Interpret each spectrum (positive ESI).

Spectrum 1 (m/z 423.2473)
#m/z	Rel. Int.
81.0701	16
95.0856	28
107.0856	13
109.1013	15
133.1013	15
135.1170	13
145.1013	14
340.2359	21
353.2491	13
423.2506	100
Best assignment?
Small ions: 145.1013 C11H13+, 135.1170 C10H15+, 133.1013 C10H13+, 109.1013 C8H13+, 107.0856 C8H11+, 95.0856 C7H11+, 81.0701 C6H9+. RT = 264 s

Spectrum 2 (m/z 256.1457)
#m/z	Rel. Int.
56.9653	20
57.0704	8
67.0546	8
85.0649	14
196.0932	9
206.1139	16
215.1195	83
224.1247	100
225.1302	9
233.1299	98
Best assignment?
Small ions: 67.0546 C5H7+, 57.0704 C4H9+. RT = 274 s

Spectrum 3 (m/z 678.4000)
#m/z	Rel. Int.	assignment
109.1013	4	C8H13+
203.1066	20	C13H15O2+
285.1845	55	C19H25O2+
286.1880	10
331.1896	4	C20H27O4+
348.2173	100	C20H30NO4+
349.2206	18
Best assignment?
Best ion formula, uncertain: C40H56NO8+. This ion alone may not settle the call. RT = 273 s

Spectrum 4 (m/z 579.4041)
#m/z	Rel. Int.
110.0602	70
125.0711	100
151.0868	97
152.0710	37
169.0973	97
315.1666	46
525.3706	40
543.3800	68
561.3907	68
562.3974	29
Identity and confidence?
Neutral losses: 3 H2O to 525.3706. Small ions: 152.0710 C8H10NO2+. Tentative formulas, best first: C32H55N2O7+ (score 0.26, explains 97%). RT = 250 s

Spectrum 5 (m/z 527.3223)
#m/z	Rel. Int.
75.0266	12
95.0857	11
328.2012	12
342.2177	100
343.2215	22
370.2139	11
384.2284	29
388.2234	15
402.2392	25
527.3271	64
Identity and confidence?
Small ions: 95.0857 C7H11+. RT = 244 s

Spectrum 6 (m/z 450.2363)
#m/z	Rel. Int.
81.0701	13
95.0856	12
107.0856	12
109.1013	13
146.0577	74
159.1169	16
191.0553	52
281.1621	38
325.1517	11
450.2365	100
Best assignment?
Small ions: 159.1169 C12H15+, 109.1013 C8H13+, 107.0856 C8H11+, 95.0856 C7H11+, 81.0701 C6H9+. RT = 239 s

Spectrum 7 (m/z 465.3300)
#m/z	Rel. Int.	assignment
81.0701	63	C6H9+
95.0856	64	C7H11+
107.0856	54	C8H11+
109.1012	87	C8H13+
147.1169	86	C11H15+
159.1170	44	C12H15+
165.1276	100	C11H17O+
395.2949	57
411.2899	72
429.3015	69
Annotation?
Best ion formula, uncertain: C26H45N2O5+. This spectrum alone may not be enough to confirm it. RT = 253 s.
Candidates for C26H41NO5 [M+NH4]+, with the chance of each: 7-oxo-glycolithocholate, CC(CCC(=O)NCC(=O)O)C1CCC2C3C(=O)CC4CC(O)CCC4(C)C3CCC12C, p=22% | not listed, p=78%

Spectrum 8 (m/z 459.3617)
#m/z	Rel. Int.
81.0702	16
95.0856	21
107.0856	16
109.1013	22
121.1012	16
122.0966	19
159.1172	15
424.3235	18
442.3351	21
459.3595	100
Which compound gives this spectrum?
Neutral losses: NH3 to 442.3351, H2O + NH3 to 424.3235. Tentative formulas, best first: C25H51N2O3S+ (score 0.85, explains 100%). Top candidate: [M+H]+ of C25H50N2O3S. Under C25H51N2O3S+: fragments: 442.3351 C25H48NO3S+, 424.3235 C25H46NO2S+, 159.1172 C12H15+, 122.0966 C8H12N+, 109.1013 C8H13+, 107.0856 C8H11+, 95.0856 C7H11+, 81.0702 C6H9+. RT = 243 s

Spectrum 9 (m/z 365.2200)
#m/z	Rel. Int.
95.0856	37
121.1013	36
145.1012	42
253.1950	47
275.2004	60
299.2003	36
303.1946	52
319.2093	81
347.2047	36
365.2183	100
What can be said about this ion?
Small ions: 145.1012 C11H13+, 95.0856 C7H11+. RT = 264 s

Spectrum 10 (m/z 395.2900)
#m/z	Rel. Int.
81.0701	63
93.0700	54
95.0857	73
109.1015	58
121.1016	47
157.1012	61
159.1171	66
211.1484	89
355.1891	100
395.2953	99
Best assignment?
Small ions: 159.1171 C12H15+, 157.1012 C12H13+, 109.1015 C8H13+, 95.0857 C7H11+, 93.0700 C7H9+, 81.0701 C6H9+. RT = 252 s

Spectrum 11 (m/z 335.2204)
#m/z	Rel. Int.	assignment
95.0856	23	C7H11+
107.0856	26	C8H11+
109.1013	26	C8H13+
147.1169	28	C11H15+
179.0703	100	C10H11O3+
271.2052	40	C19H27O+ loss of CH2O2 + H2O
289.2158	43	C19H29O2+ loss of CH2O2
299.2366	32
317.2104	26	C20H29O3+ loss of H2O
335.2202	75	C20H31O4+ precursor
Best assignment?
C20H31O4+; most likely C20H30O4 as [M+H]+. No structure assigned. RT = 262 s.
Candidates for C20H30O4 [M+H]+, with the chance of each: Agathic acid, C=C1CCC2C(C)(C(=O)O)CCCC2(C)C1CCC(C)=CC(=O)O, p=8% | C=CC1(C)CC(O)C2(CCC3C(C)(C(=O)O)CCCC3(C)C2=O)C1, p=8% | CC1(C(=O)O)CCCC2(C)C3CCC4CC3(CCC12)CC4C(=O)O, p=7% | not listed, p=77%

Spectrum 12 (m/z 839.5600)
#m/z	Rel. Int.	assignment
81.0701	31	C6H9+
95.0856	13	C7H11+
147.1173	13	C11H15+
161.1329	24	C12H17+
180.1017	14
355.2646	36	C24H35O2+
357.2791	74	C24H37O2+
373.2748	12	C24H37O3+
431.2771	100
432.2808	31
What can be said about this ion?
Best ion formula, uncertain: C48H80NaO10+. This scan alone may not settle the call. RT = 260 s

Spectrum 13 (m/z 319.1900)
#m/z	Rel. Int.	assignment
81.0701	19	C6H9+
109.1013	18	C8H13+
137.0597	40	C8H9O2+
147.1169	17	C11H15+
163.0755	25	C10H11O2+
175.0755	16	C11H11O2+
177.0911	100	C11H13O2+
255.2107	24
273.2209	45
301.2155	20
Annotation?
C19H27O4+; most likely C19H26O4 as [M+H]+. No structure assigned. RT = 247 s

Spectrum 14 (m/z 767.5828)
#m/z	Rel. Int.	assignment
81.0701	30	C6H9+
135.1168	21	C10H15+
147.1168	11	C11H15+
149.1326	10	C11H17+
161.1326	25	C12H17+
175.1482	11	C13H19+
215.1796	8	C16H23+
221.1539	11	C14H21O2+
357.2791	100	C24H37O2+
358.2824	22
Which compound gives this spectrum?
Tentatively CC(CCC(=O)OC1CCC2(C)C(CCC3C2CC(O)C2(C)C(C(C)CCC(=O)O)CCC32)C1)C1CCC2C3CCC4CC(O)CCC4(C)C3CC(O)C12C or a related isomer (C48H78O7, [M+H]+). Class: Steroids and steroid derivatives. RT = 267 s

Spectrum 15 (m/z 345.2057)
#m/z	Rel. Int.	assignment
107.0855	15	C8H11+
109.1012	19	C8H13+
165.0911	33	C10H13O2+
189.0910	22	C12H13O2+
203.1065	78	C13H15O2+
271.2054	100	C19H27O+ loss of C2H2O3
272.2085	20
299.2357	19
327.2318	25
345.2062	90	C21H29O4+ precursor
What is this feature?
C21H29O4+; most likely C21H28O4 as [M+H]+. No structure assigned. RT = 246 s.
Candidates for C21H28O4 [M+H]+, with the chance of each: CC(=CCCC1(C)C=Cc2c(C)c(O)c(C)c(C)c2O1)CCC(=O)O (in silico), p=15% | not listed, p=85%

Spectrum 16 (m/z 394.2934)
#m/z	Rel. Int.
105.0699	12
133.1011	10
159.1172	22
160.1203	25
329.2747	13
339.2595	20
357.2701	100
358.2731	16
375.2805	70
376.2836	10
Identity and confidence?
Small ions: 159.1172 C12H15+, 133.1011 C10H13+, 105.0699 C8H9+. RT = 274 s

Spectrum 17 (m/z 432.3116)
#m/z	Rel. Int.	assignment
105.0698	11	C8H9+
133.1011	11	C10H13+
159.1169	42	C12H15+
161.1325	12	C12H17+
173.1325	10	C13H17+
355.2633	64	C24H35O2+ loss of C2H7NO2
356.2665	17
373.2738	100	C24H37O3+ loss of C2H5NO
374.2771	30
391.2841	25	C24H39O4+ loss of C2H3N
Annotation?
Best ion formula, uncertain: C26H42NO4+. This ion alone may not settle the call. RT = 273 s

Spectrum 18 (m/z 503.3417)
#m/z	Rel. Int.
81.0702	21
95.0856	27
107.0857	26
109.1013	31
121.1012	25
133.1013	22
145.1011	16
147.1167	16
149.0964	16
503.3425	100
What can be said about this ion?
Small ions: 149.0964 C10H13O+, 147.1167 C11H15+, 145.1011 C11H13+, 133.1013 C10H13+, 109.1013 C8H13+, 107.0857 C8H11+, 95.0856 C7H11+, 81.0702 C6H9+. Tentative formulas, best first: C36H43N2+ (score 0.13, explains 87%). RT = 260 s

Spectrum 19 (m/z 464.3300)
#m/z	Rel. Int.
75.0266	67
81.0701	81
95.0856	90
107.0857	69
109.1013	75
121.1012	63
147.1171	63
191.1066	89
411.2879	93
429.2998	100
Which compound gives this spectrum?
Small ions: 147.1171 C11H15+, 109.1013 C8H13+, 107.0857 C8H11+, 95.0856 C7H11+, 81.0701 C6H9+. RT = 266 s

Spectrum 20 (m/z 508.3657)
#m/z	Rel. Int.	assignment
81.0701	34	C6H9+
95.0856	48	C7H11+
107.0857	39	C8H11+
109.1013	55	C8H13+
118.0863	45
409.2732	36	C27H37O3+ loss of C2H13NO3
411.3263	51	C28H43O2+ loss of CH7NO4
427.2836	91	C27H39O4+ loss of C2H11NO2
445.2947	100	C27H41O5+ loss of C2H9NO
446.2983	41
What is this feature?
Best ion formula, uncertain: C29H50NO6+. This scan alone may not settle the call. RT = 247 s

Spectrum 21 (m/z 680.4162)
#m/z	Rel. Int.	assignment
251.1793	16	C19H23+
269.1898	58	C19H25O+
270.1933	9
297.1847	8	C20H25O2+
313.1790	7	C20H25O3+
315.1955	100	C20H27O3+
316.1989	19
331.1902	27	C20H27O4+
332.1922	8
332.2227	11	C20H30NO3+
What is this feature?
Best ion formula, uncertain: C40H58NO8+. RT = 241 s

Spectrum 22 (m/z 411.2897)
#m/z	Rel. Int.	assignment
81.0701	41	C6H9+
95.0855	38	C7H11+
107.0855	34	C8H11+
109.1012	37	C8H13+
135.1169	42	C10H15+
147.1169	48	C11H15+
161.1327	41	C12H17+
356.2672	44
357.2791	100	C24H37O2+ loss of C3H2O
358.2827	35
What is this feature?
Ion formula C27H39O3+; adduct and structure open. This scan alone may not settle the call. RT = 264 s

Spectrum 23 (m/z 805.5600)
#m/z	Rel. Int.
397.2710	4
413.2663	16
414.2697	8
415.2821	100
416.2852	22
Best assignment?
Best ion formula, uncertain: C48H78NaO8+. RT = 279 s.
Candidates for C48H78O8 [M+Na]+, with the chance of each: CC(CCC(=O)OC1CCC2(C)C(C1)CC(O)C1C2CC(O)C2(C)C(C(C)CCC(=O)O)CCC12)C1CCC2C3CCC4CC(O)CCC4(C)C3CC(O)C12C, p=13% | CC(CCC(=O)OC1CCC2(C)C(C1)CC(O)C1C2CC(O)C2(C)C(C(C)CCC(=O)O)CCC12)C1CCC2C3C(O)CC4CC(O)CCC4(C)C3CCC12C, p=11% | not listed, p=76%

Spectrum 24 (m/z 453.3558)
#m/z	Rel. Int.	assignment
81.0701	37	C6H9+
85.0649	51	C5H9O+
95.0856	39	C7H11+
107.0857	43	C8H11+
109.1012	50	C8H13+
121.1012	38
125.0962	83	C8H13O+
283.2416	37
381.3159	82	C27H41O+ loss of H8O4
411.2505	100
Best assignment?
Ion formula C27H49O5+; adduct and structure open. RT = 253 s

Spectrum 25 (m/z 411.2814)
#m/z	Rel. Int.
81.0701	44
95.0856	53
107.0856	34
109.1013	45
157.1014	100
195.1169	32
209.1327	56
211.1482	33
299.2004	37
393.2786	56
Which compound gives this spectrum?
Small ions: 157.1014 C12H13+, 109.1013 C8H13+, 107.0856 C8H11+, 95.0856 C7H11+, 81.0701 C6H9+. RT = 247 s

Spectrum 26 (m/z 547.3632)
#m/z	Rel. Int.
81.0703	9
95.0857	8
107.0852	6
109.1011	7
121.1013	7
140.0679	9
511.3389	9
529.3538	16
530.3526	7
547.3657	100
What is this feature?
Neutral losses: H2O to 529.3538. Small ions: 109.1011 C8H13+, 107.0852 C8H11+, 95.0857 C7H11+, 81.0703 C6H9+. RT = 244 s

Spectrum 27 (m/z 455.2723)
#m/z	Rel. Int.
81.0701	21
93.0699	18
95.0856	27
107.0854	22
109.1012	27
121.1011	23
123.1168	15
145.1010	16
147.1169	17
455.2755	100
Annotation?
Small ions: 147.1169 C11H15+, 145.1010 C11H13+, 123.1168 C9H15+, 109.1012 C8H13+, 107.0854 C8H11+, 95.0856 C7H11+, 93.0699 C7H9+, 81.0701 C6H9+. RT = 248 s

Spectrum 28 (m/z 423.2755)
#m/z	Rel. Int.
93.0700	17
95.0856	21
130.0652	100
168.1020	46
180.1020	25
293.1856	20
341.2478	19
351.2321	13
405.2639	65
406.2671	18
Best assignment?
Ion formula C24H39O6+; adduct and structure open. This scan alone may not settle the call. Some main peaks are unassigned, so the spectrum may be mixed. RT = 253 s

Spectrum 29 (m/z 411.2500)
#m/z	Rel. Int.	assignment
81.0701	9	C6H9+
95.0856	10	C7H11+
107.0855	7	C8H11+
109.1015	5	C8H13+
121.1011	6
133.1015	5	C10H13+
145.1012	7	C11H13+
371.1826	22
393.2770	7
411.2487	100	C24H36NaO4+ precursor
What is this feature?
C24H36NaO4+; most likely C24H36O4 as [M+Na]+. No structure assigned. RT = 255 s

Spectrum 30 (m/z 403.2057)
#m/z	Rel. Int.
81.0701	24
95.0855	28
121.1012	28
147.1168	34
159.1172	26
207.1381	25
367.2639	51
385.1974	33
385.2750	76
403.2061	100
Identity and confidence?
Small ions: 159.1172 C12H15+, 147.1168 C11H15+, 95.0855 C7H11+, 81.0701 C6H9+. RT = 246 s

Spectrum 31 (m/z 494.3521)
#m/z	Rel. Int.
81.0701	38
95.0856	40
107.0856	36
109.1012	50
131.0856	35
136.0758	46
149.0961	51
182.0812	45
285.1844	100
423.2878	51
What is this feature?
Small ions: 131.0856 C10H11+, 109.1012 C8H13+, 107.0856 C8H11+, 95.0856 C7H11+, 81.0701 C6H9+. RT = 258 s

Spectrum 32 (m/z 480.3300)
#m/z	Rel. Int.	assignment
81.0701	16	C6H9+
95.0856	14	C7H11+
107.0855	15	C8H11+
109.1013	16	C8H13+
145.1013	14	C11H13+
149.0962	22	C10H13O+
159.1170	25	C12H15+
409.2734	100	C27H37O3+ loss of H9NO3
410.2768	31
427.2803	33
Annotation?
C27H46NO6+; most likely C27H42O6 as [M+NH4]+. No structure assigned. This scan alone may not settle the call. RT = 258 s

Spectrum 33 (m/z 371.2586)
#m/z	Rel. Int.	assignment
81.0701	16	C6H9+
95.0856	18	C7H11+
157.1014	24	C12H13+
159.1170	22	C12H15+
211.1483	15	C16H19+
252.1871	15	C19H24+•
335.2374	21	C24H31O+ loss of 2 H2O
353.2478	77	C24H33O2+ loss of H2O
354.2512	24
371.2584	100	C24H35O3+ precursor
Which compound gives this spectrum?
C24H35O3+; most likely C24H38O5 as [M+H-2H2O]+. No structure assigned. Class: Steroids and steroid derivatives. RT = 253 s.
Candidates for C24H38O5 [M+H-2H2O]+, with the chance of each: CC(CCC(=O)O)C1CCC2C3C(=CC(O)C12C)C1(C)CCC(O)CC1CC3O, p=12% | CC(CCC(=O)O)C1CCC2C3C(=O)C(O)C4CC(O)CCC4(C)C3CCC12C, p=10% | CC(CCC(=O)O)C1CCC2C3C(O)C=C4CC(O)CCC4(C)C3C(O)CC12C, p=3% | not listed, p=75%

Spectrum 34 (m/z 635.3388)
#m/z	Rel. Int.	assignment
148.0733	31	C7H11NNaO+
180.1021	12	C10H14NO2+
190.0839	19	C9H13NNaO2+
202.0839	100	C10H13NNaO2+
313.1508	17
315.1671	79
316.1713	14
325.1529	10
327.1679	33
617.3305	16	C33H46N4NaO6+ loss of H2O
Identity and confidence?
Best ion formula, uncertain: C33H48N4NaO7+. RT = 251 s

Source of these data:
Source: Rattus norvegicus
Acquired on: Q Exactive
Study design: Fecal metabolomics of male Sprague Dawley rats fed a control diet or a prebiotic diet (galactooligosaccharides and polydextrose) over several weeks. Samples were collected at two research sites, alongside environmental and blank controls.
This injection: material: feces
Title: ONR RatStudy
